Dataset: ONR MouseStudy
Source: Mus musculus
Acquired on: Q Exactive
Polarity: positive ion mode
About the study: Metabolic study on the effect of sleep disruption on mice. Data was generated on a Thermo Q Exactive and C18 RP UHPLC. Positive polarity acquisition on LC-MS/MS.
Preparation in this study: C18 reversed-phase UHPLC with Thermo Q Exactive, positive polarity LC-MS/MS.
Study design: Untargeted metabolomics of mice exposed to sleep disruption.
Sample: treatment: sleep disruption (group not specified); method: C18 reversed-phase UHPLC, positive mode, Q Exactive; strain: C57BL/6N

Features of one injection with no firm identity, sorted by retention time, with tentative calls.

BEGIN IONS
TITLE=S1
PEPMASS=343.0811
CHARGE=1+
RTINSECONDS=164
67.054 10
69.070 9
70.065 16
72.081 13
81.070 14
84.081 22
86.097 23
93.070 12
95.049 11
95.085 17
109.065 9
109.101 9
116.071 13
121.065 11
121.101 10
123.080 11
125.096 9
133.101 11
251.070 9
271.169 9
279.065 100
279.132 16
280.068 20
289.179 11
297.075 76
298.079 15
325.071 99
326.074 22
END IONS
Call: Mass differences fit H2O to 325.071, CH2O2 to 297.075, CH2O2 + H2O to 279.065. Fragments with one fitting formula: 125.096 C8H13O+, 116.071 C5H10NO2+, 109.101 C8H13+, 95.085 C7H11+, 93.070 C7H9+, 86.097 C5H12N+, 84.081 C5H10N+, 81.070 C6H9+, 72.081 C4H10N+, 70.065 C4H8N+, 69.070 C5H9+, 67.054 C5H7+. No confident formula. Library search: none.

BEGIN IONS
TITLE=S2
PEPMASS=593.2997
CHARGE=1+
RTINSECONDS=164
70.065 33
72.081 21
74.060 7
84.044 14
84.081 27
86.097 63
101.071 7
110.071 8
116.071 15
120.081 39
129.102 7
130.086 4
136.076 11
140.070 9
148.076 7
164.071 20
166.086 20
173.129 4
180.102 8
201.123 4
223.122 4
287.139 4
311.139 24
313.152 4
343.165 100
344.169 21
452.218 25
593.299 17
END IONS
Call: C32H41N4O7+; most likely C32H40N4O7 as [M+H]+. No structure assigned. This scan alone may not settle the call. Confidence 0.73.
Annotated peaks: 70.065 = C4H8N+; 72.081 = C4H10N+; 74.060 = C3H8NO+; 84.044 = C4H6NO+; 84.081 = C5H10N+; 86.097 = C5H12N+; 101.071 = C4H9N2O+; 110.071 = C5H8N3+; 116.071 = C5H10NO2+; 120.081 = C8H10N+; 129.102 = C6H13N2O+; 136.076 = C8H10NO+; 140.070 = C7H10NO2+; 148.076 = C9H10NO+; 164.071 = C9H10NO2+; 166.086 = C9H12NO2+; 180.102 = C10H14NO2+; 287.139 = C16H19N2O3+; 311.139 = C18H19N2O3+; 343.165 = C19H23N2O4+; 452.218 = C25H30N3O5+; 593.299 = C32H41N4O7+ (precursor)

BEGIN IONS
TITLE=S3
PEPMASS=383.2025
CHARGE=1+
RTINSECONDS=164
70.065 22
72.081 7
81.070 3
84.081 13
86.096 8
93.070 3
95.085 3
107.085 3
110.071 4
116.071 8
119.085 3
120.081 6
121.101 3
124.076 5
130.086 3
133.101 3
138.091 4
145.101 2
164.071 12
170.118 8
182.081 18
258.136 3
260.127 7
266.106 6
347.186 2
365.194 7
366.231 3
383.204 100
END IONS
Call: Mass differences fit H2O to 365.194. Formula candidates: C15H31N2O9+ (score 0.57, explains 92%). Top candidate: [M+H]+ of C15H30N2O9. Under C15H31N2O9+: peaks explained: 365.194 C15H29N2O8+, 182.081 C9H12NO3+, 170.118 C9H16NO2+, 164.071 C9H10NO2+, 145.101 C11H13+, 138.091 C8H12NO+, 130.086 C6H12NO2+, 124.076 C7H10NO+, 120.081 C8H10N+, 119.085 C9H11+, 116.071 C5H10NO2+, 107.085 C8H11+, 95.085 C7H11+, 93.070 C7H9+, 86.096 C5H12N+, 84.081 C5H10N+, 81.070 C6H9+, 72.081 C4H10N+, 70.065 C4H8N+. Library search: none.

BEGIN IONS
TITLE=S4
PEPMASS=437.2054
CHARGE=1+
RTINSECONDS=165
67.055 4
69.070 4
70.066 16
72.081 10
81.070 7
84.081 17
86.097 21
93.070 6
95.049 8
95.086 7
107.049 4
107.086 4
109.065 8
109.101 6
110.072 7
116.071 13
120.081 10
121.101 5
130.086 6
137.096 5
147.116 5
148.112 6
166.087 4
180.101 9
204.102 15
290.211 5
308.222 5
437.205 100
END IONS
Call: Ion formula probably C23H30N2NaO5+. This ion alone may not settle the call. Confidence 0.62.
Annotated peaks: 67.055 = C5H7+; 69.070 = C5H9+; 70.066 = C4H8N+; 72.081 = C4H10N+; 81.070 = C6H9+; 84.081 = C5H10N+; 86.097 = C5H12N+; 93.070 = C7H9+; 95.049 = C6H7O+; 95.086 = C7H11+; 107.049 = C7H7O+; 107.086 = C8H11+; 109.065 = C7H9O+; 109.101 = C8H13+; 116.071 = C5H10NO2+; 120.081 = C8H10N+; 130.086 = C6H12NO2+; 137.096 = C9H13O+; 147.116 = C11H15+; 148.112 = C10H14N+; 166.087 = C9H12NO2+; 180.101 = C10H14NO2+; 204.102 = C12H14NO2+; 290.211 = C18H28NO2+; 437.205 = C23H30N2NaO5+ (precursor)

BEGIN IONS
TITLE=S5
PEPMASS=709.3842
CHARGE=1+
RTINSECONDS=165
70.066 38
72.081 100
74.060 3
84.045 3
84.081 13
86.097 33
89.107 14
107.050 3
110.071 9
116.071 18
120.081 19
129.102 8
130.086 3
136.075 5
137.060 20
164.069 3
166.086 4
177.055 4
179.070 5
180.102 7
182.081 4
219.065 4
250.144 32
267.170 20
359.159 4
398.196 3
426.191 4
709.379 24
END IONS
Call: Fragments with one fitting formula: 129.102 C6H13N2O+, 120.081 C8H10N+, 116.071 C5H10NO2+, 89.107 C4H13N2+, 86.097 C5H12N+, 84.081 C5H10N+, 72.081 C4H10N+, 70.066 C4H8N+. No confident formula. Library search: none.

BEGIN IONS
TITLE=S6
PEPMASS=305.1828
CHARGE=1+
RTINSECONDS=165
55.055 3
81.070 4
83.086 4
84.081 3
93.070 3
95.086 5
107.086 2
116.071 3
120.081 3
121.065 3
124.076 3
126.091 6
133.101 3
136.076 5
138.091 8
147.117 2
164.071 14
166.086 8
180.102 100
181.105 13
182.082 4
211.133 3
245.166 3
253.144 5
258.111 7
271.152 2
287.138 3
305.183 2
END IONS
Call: Fragments with one fitting formula: 138.091 C8H12NO+, 136.076 C8H10NO+, 126.091 C7H12NO+, 95.086 C7H11+. No confident formula. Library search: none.

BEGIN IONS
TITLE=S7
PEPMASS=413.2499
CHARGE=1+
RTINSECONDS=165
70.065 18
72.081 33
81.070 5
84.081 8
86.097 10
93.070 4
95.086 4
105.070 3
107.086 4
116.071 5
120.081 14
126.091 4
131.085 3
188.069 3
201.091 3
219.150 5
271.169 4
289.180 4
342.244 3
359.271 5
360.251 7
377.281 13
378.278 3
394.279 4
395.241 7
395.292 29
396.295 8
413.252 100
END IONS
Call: Mass differences fit H2O to 395.241. Fragments with one fitting formula: 131.085 C10H11+, 120.081 C8H10N+, 116.071 C5H10NO2+, 107.086 C8H11+, 105.070 C8H9+, 95.086 C7H11+, 93.070 C7H9+, 86.097 C5H12N+, 84.081 C5H10N+, 81.070 C6H9+, 72.081 C4H10N+, 70.065 C4H8N+. No confident formula. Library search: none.

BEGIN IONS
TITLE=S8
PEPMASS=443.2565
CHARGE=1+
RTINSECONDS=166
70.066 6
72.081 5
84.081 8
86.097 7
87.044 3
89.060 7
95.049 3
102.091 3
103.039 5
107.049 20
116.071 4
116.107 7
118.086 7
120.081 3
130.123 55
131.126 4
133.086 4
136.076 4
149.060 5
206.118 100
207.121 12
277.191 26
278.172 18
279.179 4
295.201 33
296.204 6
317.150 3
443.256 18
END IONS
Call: Ion formula probably C25H35N2O5+. This scan alone may not settle the call. Confidence 0.58.
Chance of each structure for C25H34N2O5 [M+H]+: O=C(CCc1ccc(O)cc1)NCCCN(CCCCO)C(=O)CCc1ccc(O)cc1 (in silico) (0.10); other (0.90)
Annotated peaks: 70.066 = C4H8N+; 72.081 = C4H10N+; 84.081 = C5H10N+; 86.097 = C5H12N+; 103.039 = C4H7O3+; 107.049 = C7H7O+; 116.071 = C5H10NO2+; 116.107 = C6H14NO+; 118.086 = C5H12NO2+; 130.123 = C7H16NO+; 136.076 = C8H10NO+; 149.060 = C9H9O2+; 206.118 = C12H16NO2+; 277.191 = C16H25N2O2+; 295.201 = C16H27N2O3+; 443.256 = C25H35N2O5+ (precursor)

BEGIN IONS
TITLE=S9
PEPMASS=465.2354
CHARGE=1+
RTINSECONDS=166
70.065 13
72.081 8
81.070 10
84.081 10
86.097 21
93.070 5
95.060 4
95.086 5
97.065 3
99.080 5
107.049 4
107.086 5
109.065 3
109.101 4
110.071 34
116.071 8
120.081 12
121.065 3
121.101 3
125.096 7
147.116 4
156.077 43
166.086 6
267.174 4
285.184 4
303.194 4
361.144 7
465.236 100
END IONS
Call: Ion formula probably C25H34N2NaO5+. This ion alone may not settle the call. Confidence 0.72.
Annotated peaks: 70.065 = C4H8N+; 72.081 = C4H10N+; 81.070 = C6H9+; 84.081 = C5H10N+; 86.097 = C5H12N+; 93.070 = C7H9+; 95.060 = C5H7N2+; 95.086 = C7H11+; 97.065 = C6H9O+; 99.080 = C6H11O+; 107.049 = C7H7O+; 107.086 = C8H11+; 109.065 = C7H9O+; 109.101 = C8H13+; 116.071 = C5H10NO2+; 120.081 = C8H10N+; 121.065 = C8H9O+; 125.096 = C8H13O+; 147.116 = C11H15+; 166.086 = C9H12NO2+; 267.174 = C19H23O+; 285.184 = C19H25O2+; 465.236 = C25H34N2NaO5+ (precursor)

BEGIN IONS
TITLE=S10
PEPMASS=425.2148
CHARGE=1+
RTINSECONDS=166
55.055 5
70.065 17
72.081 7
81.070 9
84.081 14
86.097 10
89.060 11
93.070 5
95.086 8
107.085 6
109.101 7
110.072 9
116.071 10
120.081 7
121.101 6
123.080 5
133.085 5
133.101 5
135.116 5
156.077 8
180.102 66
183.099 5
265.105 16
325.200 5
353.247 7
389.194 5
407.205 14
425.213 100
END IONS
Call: Mass differences fit H2O to 407.205. Fragments with one fitting formula: 156.077 C6H10N3O2+, 135.116 C10H15+, 120.081 C8H10N+, 116.071 C5H10NO2+, 109.101 C8H13+, 107.085 C8H11+, 95.086 C7H11+, 93.070 C7H9+, 89.060 C4H9O2+, 86.097 C5H12N+, 84.081 C5H10N+, 81.070 C6H9+, 72.081 C4H10N+, 70.065 C4H8N+, 55.055 C4H7+. Formula candidates: C18H29N6O6+ (score 0.32, explains 96%). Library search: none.

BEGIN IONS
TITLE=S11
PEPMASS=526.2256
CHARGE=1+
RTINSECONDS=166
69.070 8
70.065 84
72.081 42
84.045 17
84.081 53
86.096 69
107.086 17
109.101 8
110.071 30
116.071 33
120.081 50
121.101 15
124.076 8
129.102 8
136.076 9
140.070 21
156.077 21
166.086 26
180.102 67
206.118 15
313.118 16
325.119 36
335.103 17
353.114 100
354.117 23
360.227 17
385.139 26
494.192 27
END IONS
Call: Fragments with one fitting formula: 136.076 C8H10NO+, 120.081 C8H10N+, 116.071 C5H10NO2+, 109.101 C8H13+, 107.086 C8H11+, 86.096 C5H12N+, 84.081 C5H10N+, 84.045 C4H6NO+, 72.081 C4H10N+, 70.065 C4H8N+, 69.070 C5H9+. No confident formula. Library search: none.

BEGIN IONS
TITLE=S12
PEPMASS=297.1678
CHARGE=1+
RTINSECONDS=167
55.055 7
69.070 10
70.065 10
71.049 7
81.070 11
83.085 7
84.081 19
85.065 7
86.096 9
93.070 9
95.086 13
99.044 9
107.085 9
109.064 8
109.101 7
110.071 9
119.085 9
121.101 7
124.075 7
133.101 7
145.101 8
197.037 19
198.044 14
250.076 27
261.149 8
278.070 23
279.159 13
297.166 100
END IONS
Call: Mass differences fit H2O to 279.159. Fragments with one fitting formula: 145.101 C11H13+, 119.085 C9H11+, 110.071 C5H8N3+, 109.101 C8H13+, 107.085 C8H11+, 95.086 C7H11+, 93.070 C7H9+, 86.096 C5H12N+, 84.081 C5H10N+, 83.085 C6H11+, 81.070 C6H9+, 71.049 C4H7O+, 70.065 C4H8N+, 69.070 C5H9+, 55.055 C4H7+. No confident formula. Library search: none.

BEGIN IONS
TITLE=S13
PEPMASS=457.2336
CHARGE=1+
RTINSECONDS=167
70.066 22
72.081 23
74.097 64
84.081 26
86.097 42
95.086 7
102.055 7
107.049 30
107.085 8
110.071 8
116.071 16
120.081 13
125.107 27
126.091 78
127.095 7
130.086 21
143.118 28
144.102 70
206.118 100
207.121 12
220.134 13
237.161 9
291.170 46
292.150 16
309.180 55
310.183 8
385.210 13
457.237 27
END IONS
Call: Formula candidates: C25H33N2O6+ (score 0.51, explains 90%). Under C25H33N2O6+: peaks explained: 309.180 C16H25N2O4+, 291.170 C16H23N2O3+, 237.161 C13H21N2O2+, 220.134 C13H18NO2+, 206.118 C12H16NO2+, 144.102 C7H14NO2+, 143.118 C7H15N2O+, 130.086 C6H12NO2+, 126.091 C7H12NO+, 125.107 C7H13N2+, 120.081 C8H10N+, 116.071 C5H10NO2+, 107.085 C8H11+, 107.049 C7H7O+, 102.055 C4H8NO2+, 95.086 C7H11+, 86.097 C5H12N+, 84.081 C5H10N+, 74.097 C4H12N+, 72.081 C4H10N+, 70.066 C4H8N+. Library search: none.

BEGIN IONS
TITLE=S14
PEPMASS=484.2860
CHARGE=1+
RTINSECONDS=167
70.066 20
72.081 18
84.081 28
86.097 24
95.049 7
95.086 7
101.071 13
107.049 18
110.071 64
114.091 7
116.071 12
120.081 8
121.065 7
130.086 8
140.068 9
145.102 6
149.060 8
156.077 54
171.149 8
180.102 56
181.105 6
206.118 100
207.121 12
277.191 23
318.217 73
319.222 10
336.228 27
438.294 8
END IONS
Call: Fragments with one fitting formula: 145.102 C11H13+, 130.086 C6H12NO2+, 121.065 C8H9O+, 120.081 C8H10N+, 116.071 C5H10NO2+, 101.071 C4H9N2O+, 95.086 C7H11+, 86.097 C5H12N+, 84.081 C5H10N+, 72.081 C4H10N+, 70.066 C4H8N+. Formula candidates: C20H42N3O10+ (score 0.14, explains 92%). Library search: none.

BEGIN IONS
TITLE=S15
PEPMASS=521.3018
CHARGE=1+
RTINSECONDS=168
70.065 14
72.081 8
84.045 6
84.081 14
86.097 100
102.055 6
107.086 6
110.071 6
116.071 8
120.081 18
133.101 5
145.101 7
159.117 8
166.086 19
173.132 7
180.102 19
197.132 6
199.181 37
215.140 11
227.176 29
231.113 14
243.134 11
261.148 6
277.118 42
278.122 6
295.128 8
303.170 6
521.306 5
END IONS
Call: Fragments with one fitting formula: 173.132 C13H17+, 159.117 C12H15+, 145.101 C11H13+, 120.081 C8H10N+, 116.071 C5H10NO2+, 110.071 C5H8N3+, 107.086 C8H11+, 102.055 C4H8NO2+, 86.097 C5H12N+, 84.081 C5H10N+, 84.045 C4H6NO+, 72.081 C4H10N+, 70.065 C4H8N+. Formula candidates: C31H41N2O5+ (score 0.15, explains 97%). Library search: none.

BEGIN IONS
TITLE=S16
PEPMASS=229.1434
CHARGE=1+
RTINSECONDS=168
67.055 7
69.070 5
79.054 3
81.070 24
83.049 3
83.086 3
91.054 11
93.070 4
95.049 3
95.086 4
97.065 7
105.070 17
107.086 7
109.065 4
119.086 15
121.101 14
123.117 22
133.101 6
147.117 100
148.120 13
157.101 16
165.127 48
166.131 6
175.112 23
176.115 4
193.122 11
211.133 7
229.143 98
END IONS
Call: Probably FA 12:2;O2, C12H20O4, as [M+H]+. Confidence 0.77.
Annotated peaks: 67.055 = C5H7+; 69.070 = C5H9+; 81.070 = C6H9+; 91.054 = C7H7+; 93.070 = C7H9+; 95.086 = C7H11+; 97.065 = C6H9O+; 105.070 = C8H9+; 107.086 = C8H11+; 109.065 = C7H9O+; 119.086 = C9H11+; 123.117 = C9H15+; 147.117 = C11H15+ (loss of CH6O4); 157.101 = C12H13+ (loss of H8O4); 165.127 = C11H17O+ (loss of CH2O2 + H2O); 175.112 = C12H15O+ (loss of 3 H2O); 193.122 = C12H17O2+ (loss of 2 H2O); 211.133 = C12H19O3+ (loss of H2O); 229.143 = C12H21O4+ (precursor)

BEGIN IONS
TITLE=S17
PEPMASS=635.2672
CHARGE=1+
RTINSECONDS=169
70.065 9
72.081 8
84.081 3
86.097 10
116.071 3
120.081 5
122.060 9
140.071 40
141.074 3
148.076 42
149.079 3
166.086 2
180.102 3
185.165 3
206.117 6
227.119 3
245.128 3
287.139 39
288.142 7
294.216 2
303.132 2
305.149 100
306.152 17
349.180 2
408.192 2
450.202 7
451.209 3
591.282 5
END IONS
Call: Fragments with one fitting formula: 120.081 C8H10N+, 86.097 C5H12N+, 72.081 C4H10N+, 70.065 C4H8N+. No confident formula. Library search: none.

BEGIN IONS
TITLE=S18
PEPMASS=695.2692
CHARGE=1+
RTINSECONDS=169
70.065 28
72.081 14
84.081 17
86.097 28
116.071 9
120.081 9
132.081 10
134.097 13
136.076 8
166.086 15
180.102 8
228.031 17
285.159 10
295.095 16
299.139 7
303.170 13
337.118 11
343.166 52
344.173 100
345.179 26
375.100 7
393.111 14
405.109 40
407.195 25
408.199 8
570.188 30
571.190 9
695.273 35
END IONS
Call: Fragments with one fitting formula: 134.097 C9H12N+, 132.081 C9H10N+, 120.081 C8H10N+, 116.071 C5H10NO2+, 86.097 C5H12N+, 84.081 C5H10N+, 72.081 C4H10N+, 70.065 C4H8N+. No confident formula. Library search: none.

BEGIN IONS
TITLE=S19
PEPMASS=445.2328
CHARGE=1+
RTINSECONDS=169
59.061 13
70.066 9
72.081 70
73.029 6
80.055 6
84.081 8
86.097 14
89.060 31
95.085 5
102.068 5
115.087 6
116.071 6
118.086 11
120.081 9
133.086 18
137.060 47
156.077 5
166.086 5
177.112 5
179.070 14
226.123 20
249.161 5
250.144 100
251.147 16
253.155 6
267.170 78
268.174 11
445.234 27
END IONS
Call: [M+H]+ of C24H32N2O6; best candidate, uncertain: JBIR-94, COc1cc(CCC(=O)NCCCCNC(=O)CCc2ccc(O)c(OC)c2)ccc1O. Class: Phenols. Confidence 0.65.
Chance of each structure for C24H32N2O6 [M+H]+: JBIR-94, COc1cc(CCC(=O)NCCCCNC(=O)CCc2ccc(O)c(OC)c2)ccc1O (0.65); other (0.35)
Annotated peaks: 59.061 = C2H7N2+; 70.066 = C4H8N+; 72.081 = C4H10N+; 73.029 = C3H5O2+; 84.081 = C5H10N+; 86.097 = C5H12N+; 95.085 = C7H11+; 115.087 = C5H11N2O+; 116.071 = C5H10NO2+; 118.086 = C5H12NO2+; 120.081 = C8H10N+; 137.060 = C8H9O2+; 166.086 = C9H12NO2+; 179.070 = C10H11O3+; 226.123 = C15H16NO+; 249.161 = C14H21N2O2+; 250.144 = C14H20NO3+; 253.155 = C13H21N2O3+; 267.170 = C14H23N2O3+; 445.234 = C24H33N2O6+ (precursor)
